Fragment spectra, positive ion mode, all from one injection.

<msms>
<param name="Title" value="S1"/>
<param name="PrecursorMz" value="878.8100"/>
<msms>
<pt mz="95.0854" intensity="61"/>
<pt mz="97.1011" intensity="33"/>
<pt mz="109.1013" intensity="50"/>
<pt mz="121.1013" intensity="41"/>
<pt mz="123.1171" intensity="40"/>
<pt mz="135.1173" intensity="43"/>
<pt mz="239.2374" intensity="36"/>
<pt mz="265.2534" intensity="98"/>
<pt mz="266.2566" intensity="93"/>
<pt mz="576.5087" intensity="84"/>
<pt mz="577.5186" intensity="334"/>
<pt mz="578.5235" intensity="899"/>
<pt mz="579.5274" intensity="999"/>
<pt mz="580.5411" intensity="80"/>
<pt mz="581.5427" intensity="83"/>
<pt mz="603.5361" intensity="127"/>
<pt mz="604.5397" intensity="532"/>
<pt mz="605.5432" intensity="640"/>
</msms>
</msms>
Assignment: Ion formula probably C55H106NO6+. What was isolated is the M+2 isotope of that ion. RT = 28.3 min

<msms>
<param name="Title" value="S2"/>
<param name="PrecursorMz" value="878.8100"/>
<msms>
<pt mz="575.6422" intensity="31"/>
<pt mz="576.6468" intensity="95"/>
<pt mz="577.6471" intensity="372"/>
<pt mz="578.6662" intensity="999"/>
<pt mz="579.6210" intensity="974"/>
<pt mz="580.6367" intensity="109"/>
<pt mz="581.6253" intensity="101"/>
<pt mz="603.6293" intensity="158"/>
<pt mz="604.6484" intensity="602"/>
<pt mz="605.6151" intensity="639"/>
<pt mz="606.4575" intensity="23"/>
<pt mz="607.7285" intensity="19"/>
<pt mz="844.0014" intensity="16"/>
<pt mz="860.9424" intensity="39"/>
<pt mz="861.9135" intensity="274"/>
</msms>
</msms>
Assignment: Ion formula probably C55H106NO6+. What was isolated is the M+2 isotope of that ion. RT = 28.3 min

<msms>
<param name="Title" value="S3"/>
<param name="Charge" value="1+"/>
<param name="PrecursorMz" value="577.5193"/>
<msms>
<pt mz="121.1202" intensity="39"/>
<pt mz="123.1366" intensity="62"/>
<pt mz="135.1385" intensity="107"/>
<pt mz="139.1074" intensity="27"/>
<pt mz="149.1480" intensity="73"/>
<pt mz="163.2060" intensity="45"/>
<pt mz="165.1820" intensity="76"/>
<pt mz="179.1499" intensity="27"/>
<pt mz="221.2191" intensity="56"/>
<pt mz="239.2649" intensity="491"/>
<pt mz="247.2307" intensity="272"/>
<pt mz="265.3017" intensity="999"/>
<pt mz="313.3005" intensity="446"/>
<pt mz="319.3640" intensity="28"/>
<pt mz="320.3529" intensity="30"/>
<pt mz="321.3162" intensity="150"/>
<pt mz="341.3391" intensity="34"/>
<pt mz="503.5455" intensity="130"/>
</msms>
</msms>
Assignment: Composition C37H69O4+; not identified further. This scan alone may not settle the call. RT = 28.3 min

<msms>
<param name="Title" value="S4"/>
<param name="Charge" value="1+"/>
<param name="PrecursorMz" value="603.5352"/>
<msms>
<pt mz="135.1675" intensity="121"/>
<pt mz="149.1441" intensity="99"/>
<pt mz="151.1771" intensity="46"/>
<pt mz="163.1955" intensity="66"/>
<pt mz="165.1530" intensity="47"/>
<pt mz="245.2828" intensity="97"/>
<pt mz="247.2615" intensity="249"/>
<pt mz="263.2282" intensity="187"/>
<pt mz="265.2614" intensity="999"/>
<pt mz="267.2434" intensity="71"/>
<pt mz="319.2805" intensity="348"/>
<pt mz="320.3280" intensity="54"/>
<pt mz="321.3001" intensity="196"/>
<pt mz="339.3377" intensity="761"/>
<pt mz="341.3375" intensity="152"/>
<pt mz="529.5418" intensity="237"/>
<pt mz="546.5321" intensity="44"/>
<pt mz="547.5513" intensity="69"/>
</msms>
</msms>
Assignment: Ion formula probably C39H71O4+. This scan alone may not settle the call. RT = 28.3 min

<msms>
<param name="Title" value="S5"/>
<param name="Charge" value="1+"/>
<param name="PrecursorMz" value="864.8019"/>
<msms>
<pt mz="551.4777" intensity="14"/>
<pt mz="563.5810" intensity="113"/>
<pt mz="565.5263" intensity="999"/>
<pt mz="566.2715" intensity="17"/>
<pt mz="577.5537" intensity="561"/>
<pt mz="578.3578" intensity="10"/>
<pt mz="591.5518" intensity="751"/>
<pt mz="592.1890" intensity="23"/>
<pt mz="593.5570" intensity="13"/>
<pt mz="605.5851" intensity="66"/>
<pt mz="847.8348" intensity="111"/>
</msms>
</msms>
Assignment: Composition C54H106NO6+; not identified further. This scan alone may not settle the call. RT = 28.4 min

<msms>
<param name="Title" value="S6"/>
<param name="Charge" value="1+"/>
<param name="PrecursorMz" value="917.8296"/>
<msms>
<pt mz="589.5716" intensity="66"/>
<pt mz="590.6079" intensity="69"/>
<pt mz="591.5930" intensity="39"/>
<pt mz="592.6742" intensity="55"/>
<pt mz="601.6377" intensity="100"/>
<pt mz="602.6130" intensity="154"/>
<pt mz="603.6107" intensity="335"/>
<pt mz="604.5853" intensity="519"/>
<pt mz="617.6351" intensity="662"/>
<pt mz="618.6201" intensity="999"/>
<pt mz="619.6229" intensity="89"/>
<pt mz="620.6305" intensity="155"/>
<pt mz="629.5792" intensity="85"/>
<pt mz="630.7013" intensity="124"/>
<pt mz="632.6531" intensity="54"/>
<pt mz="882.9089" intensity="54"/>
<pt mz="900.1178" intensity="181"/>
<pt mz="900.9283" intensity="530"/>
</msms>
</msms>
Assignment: Ion formula probably C57H109N2O6+. This ion alone may not settle the call. RT = 28.4 min.
Annotated peaks: m/z 618.6201 C41H80NO2+; m/z 617.6351 C41H81N2O+; m/z 603.6107 C41H79O2+; m/z 592.6742 C41H86N+

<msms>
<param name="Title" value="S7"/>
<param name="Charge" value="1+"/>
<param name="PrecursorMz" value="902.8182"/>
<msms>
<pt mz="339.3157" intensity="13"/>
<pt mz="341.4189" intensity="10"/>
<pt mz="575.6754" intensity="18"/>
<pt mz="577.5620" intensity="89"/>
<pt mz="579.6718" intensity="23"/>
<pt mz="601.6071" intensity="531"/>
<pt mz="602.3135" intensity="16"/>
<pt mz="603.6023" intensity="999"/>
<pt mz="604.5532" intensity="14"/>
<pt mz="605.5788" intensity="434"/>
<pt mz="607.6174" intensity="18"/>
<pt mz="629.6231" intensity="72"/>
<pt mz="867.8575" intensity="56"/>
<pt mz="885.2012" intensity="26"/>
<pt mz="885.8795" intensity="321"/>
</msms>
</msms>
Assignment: Ion formula probably C57H108NO6+. This scan alone may not settle the call. RT = 28.4 min

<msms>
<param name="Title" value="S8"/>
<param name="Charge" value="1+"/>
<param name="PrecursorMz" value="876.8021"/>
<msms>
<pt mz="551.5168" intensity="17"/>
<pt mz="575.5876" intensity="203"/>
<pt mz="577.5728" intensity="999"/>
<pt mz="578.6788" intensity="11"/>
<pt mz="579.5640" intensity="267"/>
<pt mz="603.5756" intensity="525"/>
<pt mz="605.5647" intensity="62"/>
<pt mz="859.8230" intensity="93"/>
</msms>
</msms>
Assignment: Composition C55H106NO6+; not identified further. This scan alone may not settle the call. RT = 28.4 min

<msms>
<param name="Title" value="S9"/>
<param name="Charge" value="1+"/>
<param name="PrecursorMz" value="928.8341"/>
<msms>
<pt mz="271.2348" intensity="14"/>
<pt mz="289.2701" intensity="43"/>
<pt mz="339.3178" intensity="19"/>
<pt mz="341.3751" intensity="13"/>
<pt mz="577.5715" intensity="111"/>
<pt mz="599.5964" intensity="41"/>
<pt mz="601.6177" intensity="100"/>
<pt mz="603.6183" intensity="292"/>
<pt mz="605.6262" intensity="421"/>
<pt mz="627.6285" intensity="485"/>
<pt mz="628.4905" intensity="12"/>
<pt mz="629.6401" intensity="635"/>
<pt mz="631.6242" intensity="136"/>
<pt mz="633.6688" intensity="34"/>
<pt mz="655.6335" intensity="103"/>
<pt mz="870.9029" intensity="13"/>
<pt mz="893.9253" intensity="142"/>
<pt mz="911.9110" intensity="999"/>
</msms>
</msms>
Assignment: Ion formula probably C59H110NO6+. RT = 28.4 min

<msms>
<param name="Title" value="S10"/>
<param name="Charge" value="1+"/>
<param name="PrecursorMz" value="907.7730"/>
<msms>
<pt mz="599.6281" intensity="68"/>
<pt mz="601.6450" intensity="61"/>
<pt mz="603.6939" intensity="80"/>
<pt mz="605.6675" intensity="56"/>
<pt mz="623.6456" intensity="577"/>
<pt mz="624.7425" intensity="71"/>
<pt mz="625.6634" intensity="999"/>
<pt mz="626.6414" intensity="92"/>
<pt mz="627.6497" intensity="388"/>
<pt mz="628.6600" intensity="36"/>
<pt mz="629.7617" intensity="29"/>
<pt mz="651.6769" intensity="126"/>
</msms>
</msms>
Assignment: Ion C57H104NaO6+, likely [M+Na]+ of C57H104O6; structure open. Class: Glycerolipids. This scan alone may not settle the call. RT = 28.4 min

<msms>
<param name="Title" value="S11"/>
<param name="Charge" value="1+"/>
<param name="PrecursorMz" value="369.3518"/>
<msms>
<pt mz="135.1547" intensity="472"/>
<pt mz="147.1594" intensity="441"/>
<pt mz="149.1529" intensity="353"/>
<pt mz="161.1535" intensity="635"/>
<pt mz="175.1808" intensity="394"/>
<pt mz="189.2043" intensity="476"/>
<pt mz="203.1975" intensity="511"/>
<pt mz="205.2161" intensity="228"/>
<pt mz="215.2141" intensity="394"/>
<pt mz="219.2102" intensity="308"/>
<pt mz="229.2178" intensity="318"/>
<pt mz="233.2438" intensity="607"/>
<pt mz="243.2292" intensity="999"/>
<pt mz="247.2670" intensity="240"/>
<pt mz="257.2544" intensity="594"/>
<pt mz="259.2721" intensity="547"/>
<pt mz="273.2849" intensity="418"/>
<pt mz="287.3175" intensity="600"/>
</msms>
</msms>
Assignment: Composition C27H45+; not identified further. This scan alone may not settle the call. Some main peaks are unassigned, so the spectrum may be mixed. RT = 28.4 min

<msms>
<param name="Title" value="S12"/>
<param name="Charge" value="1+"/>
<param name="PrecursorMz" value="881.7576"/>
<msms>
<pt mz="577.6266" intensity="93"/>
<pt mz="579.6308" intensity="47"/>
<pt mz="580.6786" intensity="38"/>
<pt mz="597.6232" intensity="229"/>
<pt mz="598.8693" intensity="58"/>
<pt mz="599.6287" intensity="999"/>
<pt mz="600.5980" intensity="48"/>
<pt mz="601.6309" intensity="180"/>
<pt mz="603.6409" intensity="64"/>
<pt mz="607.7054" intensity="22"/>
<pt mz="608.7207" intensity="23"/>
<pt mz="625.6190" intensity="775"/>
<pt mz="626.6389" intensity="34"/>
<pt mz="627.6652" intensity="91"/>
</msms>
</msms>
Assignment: Composition C55H102NaO6+; not identified further. This scan alone may not settle the call. RT = 28.4 min

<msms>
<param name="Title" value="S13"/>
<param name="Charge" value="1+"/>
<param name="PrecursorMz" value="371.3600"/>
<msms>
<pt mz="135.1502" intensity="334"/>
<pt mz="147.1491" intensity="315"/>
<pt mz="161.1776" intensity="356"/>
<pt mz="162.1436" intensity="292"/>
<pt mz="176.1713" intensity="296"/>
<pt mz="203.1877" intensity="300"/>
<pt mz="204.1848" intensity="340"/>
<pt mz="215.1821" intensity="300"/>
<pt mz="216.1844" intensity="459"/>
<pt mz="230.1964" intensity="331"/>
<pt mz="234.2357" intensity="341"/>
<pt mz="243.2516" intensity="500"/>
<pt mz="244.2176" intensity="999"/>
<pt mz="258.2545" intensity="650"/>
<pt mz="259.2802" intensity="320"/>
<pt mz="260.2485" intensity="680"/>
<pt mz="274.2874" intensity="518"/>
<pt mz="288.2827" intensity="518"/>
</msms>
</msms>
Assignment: Fragments with one fitting formula: 147.1491 C7H19N2O+. RT = 28.5 min

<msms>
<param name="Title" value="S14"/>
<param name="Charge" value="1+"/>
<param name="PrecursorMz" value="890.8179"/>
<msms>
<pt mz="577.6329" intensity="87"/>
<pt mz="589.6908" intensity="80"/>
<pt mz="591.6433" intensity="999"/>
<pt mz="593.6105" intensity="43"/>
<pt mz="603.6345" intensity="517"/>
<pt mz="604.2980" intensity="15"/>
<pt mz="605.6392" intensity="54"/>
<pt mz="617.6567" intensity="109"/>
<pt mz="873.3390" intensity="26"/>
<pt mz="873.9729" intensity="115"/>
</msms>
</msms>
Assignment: Composition C56H108NO6+; not identified further. Class: Glycerolipids. This scan alone may not settle the call. RT = 28.5 min.
Annotated peaks: m/z 591.6433 C41H83O+

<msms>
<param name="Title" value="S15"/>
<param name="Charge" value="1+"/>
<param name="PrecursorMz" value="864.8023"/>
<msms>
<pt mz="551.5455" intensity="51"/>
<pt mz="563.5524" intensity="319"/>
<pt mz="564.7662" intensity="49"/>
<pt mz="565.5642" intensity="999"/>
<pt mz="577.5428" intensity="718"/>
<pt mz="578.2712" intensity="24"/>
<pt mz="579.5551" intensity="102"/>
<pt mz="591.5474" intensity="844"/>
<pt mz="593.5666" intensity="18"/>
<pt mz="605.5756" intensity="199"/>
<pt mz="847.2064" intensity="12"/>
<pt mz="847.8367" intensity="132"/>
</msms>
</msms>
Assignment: Composition C54H106NO6+; not identified further. This scan alone may not settle the call. RT = 28.5 min

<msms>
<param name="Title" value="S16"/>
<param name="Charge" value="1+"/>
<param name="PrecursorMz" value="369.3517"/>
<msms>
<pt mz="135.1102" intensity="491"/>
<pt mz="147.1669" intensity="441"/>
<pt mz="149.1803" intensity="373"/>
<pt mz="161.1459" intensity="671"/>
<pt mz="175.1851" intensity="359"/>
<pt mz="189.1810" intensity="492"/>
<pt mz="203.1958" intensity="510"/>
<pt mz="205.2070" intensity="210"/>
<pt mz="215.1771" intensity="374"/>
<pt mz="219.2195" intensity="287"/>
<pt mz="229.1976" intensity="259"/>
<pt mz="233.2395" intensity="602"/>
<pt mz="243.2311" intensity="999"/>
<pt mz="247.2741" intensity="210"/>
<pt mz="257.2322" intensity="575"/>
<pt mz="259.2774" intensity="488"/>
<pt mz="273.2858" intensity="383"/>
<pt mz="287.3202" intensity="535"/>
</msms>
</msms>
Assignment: Composition C27H45+; not identified further. This scan alone may not settle the call. Some main peaks are unassigned, so the spectrum may be mixed. RT = 28.6 min

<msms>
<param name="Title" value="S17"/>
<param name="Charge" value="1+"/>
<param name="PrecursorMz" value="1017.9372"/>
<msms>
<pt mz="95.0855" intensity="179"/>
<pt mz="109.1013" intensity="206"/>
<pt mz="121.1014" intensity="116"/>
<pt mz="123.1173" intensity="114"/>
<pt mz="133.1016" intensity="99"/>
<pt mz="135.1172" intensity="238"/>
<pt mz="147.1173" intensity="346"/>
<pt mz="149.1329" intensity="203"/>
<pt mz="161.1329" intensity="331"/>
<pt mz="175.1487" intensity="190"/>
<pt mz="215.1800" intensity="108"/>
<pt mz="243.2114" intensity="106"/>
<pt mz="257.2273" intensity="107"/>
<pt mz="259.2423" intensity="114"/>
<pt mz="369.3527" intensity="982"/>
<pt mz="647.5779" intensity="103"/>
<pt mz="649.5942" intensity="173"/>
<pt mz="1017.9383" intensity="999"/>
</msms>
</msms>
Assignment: Fragments with one fitting formula: 161.1329 C12H17+, 149.1329 C11H17+, 147.1173 C11H15+, 135.1172 C10H15+, 133.1016 C10H13+, 123.1173 C9H15+, 121.1014 C9H13+, 109.1013 C8H13+, 95.0855 C7H11+. RT = 28.6 min

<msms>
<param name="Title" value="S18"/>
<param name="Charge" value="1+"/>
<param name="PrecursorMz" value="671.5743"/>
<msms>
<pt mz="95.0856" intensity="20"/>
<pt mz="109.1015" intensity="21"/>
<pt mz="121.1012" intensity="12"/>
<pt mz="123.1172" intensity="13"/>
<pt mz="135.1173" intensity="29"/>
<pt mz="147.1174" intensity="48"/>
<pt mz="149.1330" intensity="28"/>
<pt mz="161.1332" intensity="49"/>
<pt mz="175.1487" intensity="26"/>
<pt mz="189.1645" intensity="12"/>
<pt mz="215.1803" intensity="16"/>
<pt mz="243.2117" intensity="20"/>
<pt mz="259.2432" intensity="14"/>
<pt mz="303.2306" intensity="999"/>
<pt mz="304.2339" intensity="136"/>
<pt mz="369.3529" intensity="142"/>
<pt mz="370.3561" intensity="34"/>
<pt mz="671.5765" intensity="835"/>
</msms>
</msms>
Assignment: Tentatively the lipid CE 18:2 (C45H76O2, [M+Na]+). RT = 28.6 min.
Annotated peaks: m/z 671.5765 C45H76NaO2+ precursor; m/z 369.3529 C27H45+; m/z 303.2306 C18H32NaO2+; m/z 161.1332 C12H17+; m/z 147.1174 C11H15+

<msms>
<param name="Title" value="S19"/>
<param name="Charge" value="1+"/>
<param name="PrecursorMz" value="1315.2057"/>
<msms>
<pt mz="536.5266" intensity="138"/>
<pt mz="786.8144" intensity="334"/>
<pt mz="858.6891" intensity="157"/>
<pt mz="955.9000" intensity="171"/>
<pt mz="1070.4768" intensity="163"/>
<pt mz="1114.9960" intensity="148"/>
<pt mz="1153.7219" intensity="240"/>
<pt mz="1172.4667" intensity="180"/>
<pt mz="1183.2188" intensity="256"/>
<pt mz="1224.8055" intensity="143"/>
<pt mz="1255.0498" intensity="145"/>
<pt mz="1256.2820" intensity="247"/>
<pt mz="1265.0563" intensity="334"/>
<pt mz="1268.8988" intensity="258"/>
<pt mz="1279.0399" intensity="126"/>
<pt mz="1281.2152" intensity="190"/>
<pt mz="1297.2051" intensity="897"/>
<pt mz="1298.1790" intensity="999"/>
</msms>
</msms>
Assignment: Composition C90H156NO4+; not identified further. This ion alone may not settle the call. RT = 28.6 min

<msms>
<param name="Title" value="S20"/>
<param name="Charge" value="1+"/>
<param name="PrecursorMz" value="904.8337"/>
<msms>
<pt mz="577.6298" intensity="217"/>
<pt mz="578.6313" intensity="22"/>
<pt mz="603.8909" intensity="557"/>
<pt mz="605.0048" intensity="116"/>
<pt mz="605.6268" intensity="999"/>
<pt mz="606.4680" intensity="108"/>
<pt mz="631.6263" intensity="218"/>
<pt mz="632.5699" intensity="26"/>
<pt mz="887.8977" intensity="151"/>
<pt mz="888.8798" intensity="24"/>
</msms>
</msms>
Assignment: Ion formula probably C57H110NO6+. RT = 28.7 min.
Annotated peaks: m/z 605.6268 C41H81O2+; m/z 577.6298 C40H81O+

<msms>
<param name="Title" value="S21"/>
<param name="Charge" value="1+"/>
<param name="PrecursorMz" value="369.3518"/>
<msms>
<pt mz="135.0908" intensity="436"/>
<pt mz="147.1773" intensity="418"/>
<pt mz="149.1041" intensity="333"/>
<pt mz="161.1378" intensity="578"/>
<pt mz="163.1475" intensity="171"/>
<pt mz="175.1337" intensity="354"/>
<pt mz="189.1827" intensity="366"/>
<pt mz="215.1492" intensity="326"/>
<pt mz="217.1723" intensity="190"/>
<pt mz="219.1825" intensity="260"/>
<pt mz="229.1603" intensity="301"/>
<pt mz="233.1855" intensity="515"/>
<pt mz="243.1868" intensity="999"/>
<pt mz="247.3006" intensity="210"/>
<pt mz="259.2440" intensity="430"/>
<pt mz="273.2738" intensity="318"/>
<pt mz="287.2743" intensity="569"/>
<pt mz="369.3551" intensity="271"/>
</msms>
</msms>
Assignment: Composition C27H45+; not identified further. This scan alone may not settle the call. Some main peaks are unassigned, so the spectrum may be mixed. RT = 28.7 min

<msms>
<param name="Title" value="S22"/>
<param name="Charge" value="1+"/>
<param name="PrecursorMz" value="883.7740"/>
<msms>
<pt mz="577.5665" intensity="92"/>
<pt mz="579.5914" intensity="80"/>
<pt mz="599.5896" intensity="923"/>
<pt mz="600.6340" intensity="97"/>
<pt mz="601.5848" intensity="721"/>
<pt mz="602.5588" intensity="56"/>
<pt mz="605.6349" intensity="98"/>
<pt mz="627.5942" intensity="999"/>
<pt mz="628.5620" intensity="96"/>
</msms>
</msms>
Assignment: Composition C55H104NaO6+; not identified further. This scan alone may not settle the call. RT = 28.7 min

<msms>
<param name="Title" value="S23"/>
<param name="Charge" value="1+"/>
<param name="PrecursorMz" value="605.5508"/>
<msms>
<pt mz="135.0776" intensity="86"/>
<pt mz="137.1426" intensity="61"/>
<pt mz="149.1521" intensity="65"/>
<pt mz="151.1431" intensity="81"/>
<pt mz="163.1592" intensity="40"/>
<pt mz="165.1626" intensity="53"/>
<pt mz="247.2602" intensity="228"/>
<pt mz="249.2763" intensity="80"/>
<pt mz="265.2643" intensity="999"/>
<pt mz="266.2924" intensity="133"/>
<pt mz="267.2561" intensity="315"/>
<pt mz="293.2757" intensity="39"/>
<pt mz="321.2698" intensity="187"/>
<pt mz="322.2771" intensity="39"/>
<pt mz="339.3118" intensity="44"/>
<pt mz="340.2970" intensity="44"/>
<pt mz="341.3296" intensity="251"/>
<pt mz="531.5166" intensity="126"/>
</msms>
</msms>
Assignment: Composition C39H73O4+; not identified further. This scan alone may not settle the call. RT = 28.7 min

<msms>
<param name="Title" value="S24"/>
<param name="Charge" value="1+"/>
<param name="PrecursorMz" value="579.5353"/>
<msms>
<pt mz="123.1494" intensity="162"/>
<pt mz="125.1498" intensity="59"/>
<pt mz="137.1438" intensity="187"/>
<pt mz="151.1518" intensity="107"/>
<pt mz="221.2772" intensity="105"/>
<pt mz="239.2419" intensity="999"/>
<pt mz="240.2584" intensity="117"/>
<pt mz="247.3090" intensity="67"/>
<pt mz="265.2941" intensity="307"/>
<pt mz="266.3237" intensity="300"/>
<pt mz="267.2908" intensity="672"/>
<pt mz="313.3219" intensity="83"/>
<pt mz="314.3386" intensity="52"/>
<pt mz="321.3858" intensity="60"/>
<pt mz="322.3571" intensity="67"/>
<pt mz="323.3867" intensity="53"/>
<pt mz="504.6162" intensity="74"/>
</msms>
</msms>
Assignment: Composition C37H71O4+; not identified further. This scan alone may not settle the call. RT = 28.8 min

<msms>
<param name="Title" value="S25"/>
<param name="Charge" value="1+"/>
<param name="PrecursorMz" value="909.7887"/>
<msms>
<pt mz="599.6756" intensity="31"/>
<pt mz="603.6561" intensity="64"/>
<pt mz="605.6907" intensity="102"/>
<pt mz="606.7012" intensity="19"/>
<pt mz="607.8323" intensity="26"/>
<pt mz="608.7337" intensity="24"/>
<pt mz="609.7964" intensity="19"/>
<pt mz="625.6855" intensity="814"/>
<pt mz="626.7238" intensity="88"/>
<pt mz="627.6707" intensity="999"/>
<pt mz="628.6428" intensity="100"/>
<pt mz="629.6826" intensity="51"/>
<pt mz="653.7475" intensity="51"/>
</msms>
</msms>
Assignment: Composition C57H106NaO6+; not identified further. This scan alone may not settle the call. RT = 28.8 min

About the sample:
Organism: Homo sapiens
Acquired on: LTQ Velos ETD
Sample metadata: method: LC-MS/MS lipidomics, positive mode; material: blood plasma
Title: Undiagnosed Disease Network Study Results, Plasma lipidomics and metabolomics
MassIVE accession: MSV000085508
